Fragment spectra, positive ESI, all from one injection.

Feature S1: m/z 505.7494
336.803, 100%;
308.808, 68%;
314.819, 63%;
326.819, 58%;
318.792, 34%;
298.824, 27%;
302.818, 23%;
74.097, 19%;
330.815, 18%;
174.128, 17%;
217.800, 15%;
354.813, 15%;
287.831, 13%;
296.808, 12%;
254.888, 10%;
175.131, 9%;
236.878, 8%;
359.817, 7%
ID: Reads as inorganic or metal-containing ion. (p = 0.80). tR 11.2 min.

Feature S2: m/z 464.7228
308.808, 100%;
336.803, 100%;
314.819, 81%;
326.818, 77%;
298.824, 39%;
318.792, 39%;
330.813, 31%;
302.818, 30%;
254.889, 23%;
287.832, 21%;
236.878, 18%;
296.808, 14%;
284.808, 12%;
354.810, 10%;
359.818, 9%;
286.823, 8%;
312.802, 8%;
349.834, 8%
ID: Reads as inorganic or metal-containing ion. (p = 0.80). tR 11.1 min.

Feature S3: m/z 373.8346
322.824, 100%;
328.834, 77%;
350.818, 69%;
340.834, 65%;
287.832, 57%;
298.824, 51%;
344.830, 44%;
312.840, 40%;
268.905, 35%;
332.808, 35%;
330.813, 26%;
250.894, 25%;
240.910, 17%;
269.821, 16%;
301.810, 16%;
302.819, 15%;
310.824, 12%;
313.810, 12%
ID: Reads as inorganic or metal-containing ion. (p = 0.80). tR 11.3 min.

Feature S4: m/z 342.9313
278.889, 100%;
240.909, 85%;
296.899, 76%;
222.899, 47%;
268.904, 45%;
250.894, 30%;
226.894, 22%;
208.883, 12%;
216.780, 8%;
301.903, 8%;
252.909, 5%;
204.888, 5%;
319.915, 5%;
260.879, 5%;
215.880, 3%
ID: Reads as inorganic or metal-containing ion. (p = 0.80). tR 11.1 min.

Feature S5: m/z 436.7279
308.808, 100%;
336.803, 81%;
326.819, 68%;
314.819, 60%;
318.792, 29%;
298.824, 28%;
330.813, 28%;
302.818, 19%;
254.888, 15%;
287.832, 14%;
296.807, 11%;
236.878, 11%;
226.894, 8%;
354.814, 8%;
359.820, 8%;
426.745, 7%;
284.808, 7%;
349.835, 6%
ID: Reads as inorganic or metal-containing ion. (p = 0.80). tR 11.1 min.

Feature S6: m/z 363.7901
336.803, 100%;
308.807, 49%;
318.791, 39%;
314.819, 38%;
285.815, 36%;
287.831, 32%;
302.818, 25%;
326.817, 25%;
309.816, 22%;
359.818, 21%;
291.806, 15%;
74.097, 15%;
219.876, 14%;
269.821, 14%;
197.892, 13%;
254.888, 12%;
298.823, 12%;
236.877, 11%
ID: Reads as inorganic or metal-containing ion. (p = 0.80). tR 11.5 min.

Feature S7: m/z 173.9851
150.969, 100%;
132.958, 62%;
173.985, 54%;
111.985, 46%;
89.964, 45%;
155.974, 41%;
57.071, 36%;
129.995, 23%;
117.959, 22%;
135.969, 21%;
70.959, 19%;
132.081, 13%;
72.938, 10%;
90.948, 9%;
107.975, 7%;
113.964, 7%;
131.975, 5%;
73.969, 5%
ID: Reads as inorganic or metal-containing ion. (p = 0.80). tR 11.2 min.

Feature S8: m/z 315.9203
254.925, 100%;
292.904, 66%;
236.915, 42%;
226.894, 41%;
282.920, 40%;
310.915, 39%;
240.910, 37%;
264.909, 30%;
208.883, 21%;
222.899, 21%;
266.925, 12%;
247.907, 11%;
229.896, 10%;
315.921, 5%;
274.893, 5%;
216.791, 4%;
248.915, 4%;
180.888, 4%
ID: Reads as inorganic or metal-containing ion. (p = 0.80). tR 11.1 min.

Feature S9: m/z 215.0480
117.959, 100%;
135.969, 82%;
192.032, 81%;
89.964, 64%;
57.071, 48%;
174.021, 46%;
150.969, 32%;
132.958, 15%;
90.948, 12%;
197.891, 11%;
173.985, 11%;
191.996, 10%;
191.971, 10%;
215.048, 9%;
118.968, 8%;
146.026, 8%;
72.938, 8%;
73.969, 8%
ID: Reads as iron adduct ion (FeC7H15N2O2+). (p = 0.92). tR 11.3 min.

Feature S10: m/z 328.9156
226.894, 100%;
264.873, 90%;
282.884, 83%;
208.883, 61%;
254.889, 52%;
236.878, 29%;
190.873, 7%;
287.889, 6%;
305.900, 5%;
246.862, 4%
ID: Reads as inorganic or metal-containing ion. (p = 0.80). tR 11.4 min.

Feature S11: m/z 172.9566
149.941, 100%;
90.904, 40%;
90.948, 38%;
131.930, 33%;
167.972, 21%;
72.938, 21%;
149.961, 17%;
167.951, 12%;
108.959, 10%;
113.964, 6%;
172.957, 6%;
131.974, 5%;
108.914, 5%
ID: Reads as inorganic or metal-containing ion. (p = 0.80). tR 11.6 min.

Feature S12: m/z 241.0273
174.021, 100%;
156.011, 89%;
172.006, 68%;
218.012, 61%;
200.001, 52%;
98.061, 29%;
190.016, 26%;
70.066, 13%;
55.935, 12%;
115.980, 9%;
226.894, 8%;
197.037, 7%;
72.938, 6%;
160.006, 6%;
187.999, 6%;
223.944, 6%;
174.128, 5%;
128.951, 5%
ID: Reads as iron adduct ion (FeC8H13N2O3+). (p = 0.56). tR 11.3 min.

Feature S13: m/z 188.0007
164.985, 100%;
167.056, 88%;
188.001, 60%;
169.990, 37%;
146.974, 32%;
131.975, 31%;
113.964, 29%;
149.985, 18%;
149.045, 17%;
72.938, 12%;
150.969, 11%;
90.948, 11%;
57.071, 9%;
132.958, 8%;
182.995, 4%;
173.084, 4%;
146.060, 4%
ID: Reads as siloxane background ion. (p = 0.95). tR 11.4 min.

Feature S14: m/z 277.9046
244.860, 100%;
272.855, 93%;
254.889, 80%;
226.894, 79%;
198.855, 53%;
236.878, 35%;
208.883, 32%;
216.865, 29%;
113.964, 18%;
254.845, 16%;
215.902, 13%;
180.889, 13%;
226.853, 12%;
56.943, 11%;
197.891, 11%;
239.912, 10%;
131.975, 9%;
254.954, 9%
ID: Reads as inorganic or metal-containing ion. (p = 0.80). tR 11.2 min.

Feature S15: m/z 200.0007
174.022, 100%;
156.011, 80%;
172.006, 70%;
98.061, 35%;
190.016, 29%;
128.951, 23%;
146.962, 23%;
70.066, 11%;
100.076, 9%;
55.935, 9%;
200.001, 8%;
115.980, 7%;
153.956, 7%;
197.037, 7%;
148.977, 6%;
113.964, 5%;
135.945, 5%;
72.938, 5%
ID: Reads as iron adduct ion (FeC6H10NO3+). (p = 0.97). tR 11.3 min.

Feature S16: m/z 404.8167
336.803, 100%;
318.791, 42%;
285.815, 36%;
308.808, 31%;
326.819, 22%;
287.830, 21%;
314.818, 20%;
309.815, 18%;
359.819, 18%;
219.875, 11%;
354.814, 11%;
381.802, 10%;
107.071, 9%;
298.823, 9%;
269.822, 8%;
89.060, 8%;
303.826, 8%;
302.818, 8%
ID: Reads as inorganic or metal-containing ion. (p = 0.80). tR 11.1 min.

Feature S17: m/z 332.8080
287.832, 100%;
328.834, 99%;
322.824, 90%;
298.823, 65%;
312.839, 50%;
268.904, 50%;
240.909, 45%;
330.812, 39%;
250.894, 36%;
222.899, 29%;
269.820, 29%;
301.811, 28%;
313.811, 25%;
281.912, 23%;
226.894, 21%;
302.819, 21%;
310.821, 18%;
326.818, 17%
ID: Reads as inorganic or metal-containing ion. (p = 0.80). tR 11.1 min.

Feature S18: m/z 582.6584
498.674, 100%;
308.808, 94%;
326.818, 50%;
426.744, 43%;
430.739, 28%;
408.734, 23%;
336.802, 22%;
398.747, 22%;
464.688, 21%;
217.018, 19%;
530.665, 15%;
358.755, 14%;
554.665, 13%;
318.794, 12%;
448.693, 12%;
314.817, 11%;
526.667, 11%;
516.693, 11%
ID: Reads as inorganic or metal-containing ion. (p = 0.80). tR 11.1 min.

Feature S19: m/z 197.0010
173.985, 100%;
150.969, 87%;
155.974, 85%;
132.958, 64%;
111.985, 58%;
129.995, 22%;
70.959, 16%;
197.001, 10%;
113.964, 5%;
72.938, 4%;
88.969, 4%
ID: Reads as inorganic or metal-containing ion. (p = 0.80). tR 11.2 min.

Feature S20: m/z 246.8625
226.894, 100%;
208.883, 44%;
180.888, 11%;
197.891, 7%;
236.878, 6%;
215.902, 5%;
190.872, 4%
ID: Reads as inorganic or metal-containing ion. (p = 0.80). tR 11.5 min.

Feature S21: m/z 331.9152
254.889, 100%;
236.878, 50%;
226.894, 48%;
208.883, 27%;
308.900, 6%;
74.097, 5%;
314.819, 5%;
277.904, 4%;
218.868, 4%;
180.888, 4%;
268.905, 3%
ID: Reads as inorganic or metal-containing ion. (p = 0.80). tR 11.4 min.

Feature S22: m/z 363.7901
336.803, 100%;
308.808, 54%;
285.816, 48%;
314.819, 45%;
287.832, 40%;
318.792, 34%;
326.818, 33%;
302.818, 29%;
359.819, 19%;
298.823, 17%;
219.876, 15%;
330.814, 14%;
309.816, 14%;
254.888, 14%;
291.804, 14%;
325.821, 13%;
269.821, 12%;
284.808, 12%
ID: Reads as inorganic or metal-containing ion. (p = 0.80). tR 11.1 min.

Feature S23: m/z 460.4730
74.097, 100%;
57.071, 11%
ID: Not annotated. tR 11.6 min.

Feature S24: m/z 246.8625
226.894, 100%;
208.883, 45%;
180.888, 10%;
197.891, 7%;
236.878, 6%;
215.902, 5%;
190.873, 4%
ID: Reads as inorganic or metal-containing ion. (p = 0.80). tR 11.2 min.

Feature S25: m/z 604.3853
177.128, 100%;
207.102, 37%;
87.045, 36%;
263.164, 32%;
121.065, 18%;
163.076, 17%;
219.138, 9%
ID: [M+NH4]+ of C34H50O8, probably Cc1cc(CCC(=O)OCCOCCOCCOC(=O)CCc2cc(C)c(O)c(C(C)(C)C)c2)cc(C(C)(C)C)c1O. Class: Benzene and substituted derivatives. (p = 0.72). tR 11.8 min.
Assigned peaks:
  87.045: C4H7O2+
  121.065: C8H9O+
  163.076: C10H11O2+
  177.128: C12H17O+ from *Cc1cc(C)c(O)c(C(C)(C)C)c1
  207.102: C12H15O3+
  219.138: C14H19O2+ from *C(=O)CCc1cc(C)c(O)c(C(C)(C)C)c1
  263.164: C16H23O3+ from *CCOC(=O)CCc1cc(C)c(O)c(C(C)(C)C)c1
Ranked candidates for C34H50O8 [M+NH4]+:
  Cc1cc(CCC(=O)OCCOCCOCCOC(=O)CCc2cc(C)c(O)c(C(C)(C)C)c2)cc(C(C)(C)C)c1O, p=0.72
  not listed, p=0.28

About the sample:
Mass spectrometer: Q Exactive HF
Run type: blank
Project: Native Metabolomics - Chymotrypsin Binding Validation Experiments
